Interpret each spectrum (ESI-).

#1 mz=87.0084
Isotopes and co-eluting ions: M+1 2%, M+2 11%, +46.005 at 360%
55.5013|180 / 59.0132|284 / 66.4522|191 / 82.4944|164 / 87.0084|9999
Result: Composition C3H3O3-; not identified further. Possibly formed in the source. Observed at 1.0 min. CE 40.

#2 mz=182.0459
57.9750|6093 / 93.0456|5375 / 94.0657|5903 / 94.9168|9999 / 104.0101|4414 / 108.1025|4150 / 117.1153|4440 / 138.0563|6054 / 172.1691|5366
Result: Likely formula C8H9NO4 ([M-H]-, ion C8H8NO4-). Some main peaks are unassigned, so the spectrum may be mixed. Observed at 1.0 min. CE 40.

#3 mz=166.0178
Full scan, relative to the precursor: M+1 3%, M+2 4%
79.9569|8871 / 80.9649|1030 <HO3S- (C4H7NO lost)> / 96.9600|716 <HO4S- (C4H7N lost)> / 100.0402|384 <C4H6NO2- (H2O2S lost)> / 102.0559|591 <C4H8NO2- (O2S lost)> / 106.9808|2749 <C2H3O3S- (C2H5NO lost)> / 124.0079|890 <C2H6NO3S- (C2H2O lost)> / 138.9295|200 / 166.0182|9999 <C4H8NO4S- precursor>
Result: Tentatively N-Acetyltaurine, CC(=O)NCCS(=O)(=O)O (C4H9NO4S, [M-H]-). Class: Organic sulfonic acids and derivatives. Confidence 0.70. Observed at 1.0 min. CE 40.
Chance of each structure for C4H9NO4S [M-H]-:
  N-Acetyltaurine, CC(=O)NCCS(=O)(=O)O 0.70
  not listed 0.30

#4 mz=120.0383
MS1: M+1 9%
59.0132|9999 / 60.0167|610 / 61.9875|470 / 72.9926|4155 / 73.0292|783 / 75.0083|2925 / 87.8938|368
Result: Tentatively 4-Deoxythreonic acid, CC(O)C(O)C(=O)O or a related isomer (C4H8O4, [M-H]-). Class: Organooxygen compounds. What was isolated is the M+1 isotope of that ion. Confidence 0.69. Observed at 1.0 min. CE 40.

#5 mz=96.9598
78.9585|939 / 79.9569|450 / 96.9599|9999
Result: Composition HO4S-; not identified further. Possibly formed in the source. Observed at 1.0 min. CE 40.

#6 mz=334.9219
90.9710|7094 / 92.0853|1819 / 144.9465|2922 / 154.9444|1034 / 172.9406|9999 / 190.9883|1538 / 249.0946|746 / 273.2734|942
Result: Reads as inorganic or metal-containing ion. Confidence 0.80. Observed at 1.1 min. CE 40.

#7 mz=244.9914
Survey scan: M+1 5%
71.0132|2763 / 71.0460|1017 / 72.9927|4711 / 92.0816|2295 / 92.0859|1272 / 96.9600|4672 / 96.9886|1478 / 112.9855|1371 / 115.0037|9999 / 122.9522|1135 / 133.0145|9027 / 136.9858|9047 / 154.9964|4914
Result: Not annotated. Observed at 1.1 min. CE 40.

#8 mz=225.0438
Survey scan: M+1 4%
59.0132|9999 <C2H3O2-> / 71.0135|4087 <C3H3O2-> / 84.9901|1335 / 88.9878|5849 <C2HO4-> / 89.0242|4289 <C3H5O3-> / 92.0828|872 / 96.9595|1077 <HO4S-> / 101.0243|1133 <C4H5O3-> / 109.9344|644 / 113.0242|1174 <C5H5O3-> / 145.0523|613 / 152.9176|782 / 166.0657|616 / 211.1069|697
Result: Likely formula C7H14O6S ([M-H]-, ion C7H13O6S-). Class: Organooxygen compounds. Confidence 0.70. Observed at 1.1 min. CE 40.
Chance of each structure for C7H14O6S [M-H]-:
  2-(hydroxymethyl)-6-(sulfanylmethoxy)oxane-3,4,5-triol, OCC1OC(OCS)C(O)C(O)C1O 0.36
  2-(hydroxymethyl)-6-methylsulfanyloxyoxane-3,4,5-triol, CSOC1OC(CO)C(O)C(O)C1O 0.20
  6-(hydroxymethyl)-2-(sulfanylmethyl)oxane-2,3,4,5-tetrol, OCC1OC(O)(CS)C(O)C(O)C1O 0.03
  not listed 0.41

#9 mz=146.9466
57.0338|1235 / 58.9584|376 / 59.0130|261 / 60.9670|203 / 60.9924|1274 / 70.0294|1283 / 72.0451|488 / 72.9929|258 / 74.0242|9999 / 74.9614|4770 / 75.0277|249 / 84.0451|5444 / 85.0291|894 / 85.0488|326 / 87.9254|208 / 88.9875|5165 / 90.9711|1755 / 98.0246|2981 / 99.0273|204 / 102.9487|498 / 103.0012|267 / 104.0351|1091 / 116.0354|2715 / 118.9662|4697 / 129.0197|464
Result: Not annotated. The spectrum may be mixed. Observed at 1.1 min. CE 40.

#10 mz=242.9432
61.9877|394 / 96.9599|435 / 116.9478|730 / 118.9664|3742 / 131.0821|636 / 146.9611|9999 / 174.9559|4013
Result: Reads as inorganic or metal-containing ion. Confidence 0.80. Observed at 1.1 min. CE 40.

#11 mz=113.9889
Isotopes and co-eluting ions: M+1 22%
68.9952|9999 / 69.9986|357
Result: Likely Trifluoroacetic acid, O=C(O)C(F)(F)F (C2HF3O2, [M-H]-). Class: Carboxylic acids and derivatives. What was isolated is the M+1 isotope of that ion. Confidence 0.77. Observed at 1.1 min. CE 40.

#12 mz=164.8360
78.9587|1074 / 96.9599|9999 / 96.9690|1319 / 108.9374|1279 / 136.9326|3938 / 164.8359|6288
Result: Reads as inorganic or metal-containing ion. Confidence 0.80. The spectrum may be mixed. Observed at 1.1 min. CE 40.

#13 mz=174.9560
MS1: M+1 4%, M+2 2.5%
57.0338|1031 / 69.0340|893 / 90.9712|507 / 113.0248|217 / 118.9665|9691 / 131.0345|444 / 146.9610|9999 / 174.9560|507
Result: Probably not a sample metabolite as such: calcium adduct ion, CaC3H3O6-. Confidence 0.89. Observed at 1.1 min. CE 40.

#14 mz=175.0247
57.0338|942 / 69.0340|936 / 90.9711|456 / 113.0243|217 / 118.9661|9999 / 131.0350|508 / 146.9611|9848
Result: Composition C6H7O6-; not identified further. Some main peaks are unassigned, so the spectrum may be mixed. The spectrum may be mixed. Observed at 1.1 min. CE 40.

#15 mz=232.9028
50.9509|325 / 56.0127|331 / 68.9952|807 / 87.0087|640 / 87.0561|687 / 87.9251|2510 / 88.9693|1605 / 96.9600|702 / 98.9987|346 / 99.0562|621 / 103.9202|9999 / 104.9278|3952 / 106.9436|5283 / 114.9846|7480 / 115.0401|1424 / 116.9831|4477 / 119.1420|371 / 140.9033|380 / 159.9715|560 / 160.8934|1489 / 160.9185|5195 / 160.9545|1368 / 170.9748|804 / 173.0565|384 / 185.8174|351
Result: Reads as inorganic or metal-containing ion. Confidence 0.80. The spectrum may be mixed. Observed at 1.2 min. CE 40.

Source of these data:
Sample origin: Canis lupus familiaris
Acquired on: Thermo Q Exactive Orbitrap
Preparation in this study: Serum (100 µL) precipitated with 8:1:1 acetonitrile:methanol:acetone, dried, reconstituted in 0.1% formic acid; reversed-phase C18-PFP UHPLC, Q Exactive Orbitrap, positive and negative ESI separate injections.
Sample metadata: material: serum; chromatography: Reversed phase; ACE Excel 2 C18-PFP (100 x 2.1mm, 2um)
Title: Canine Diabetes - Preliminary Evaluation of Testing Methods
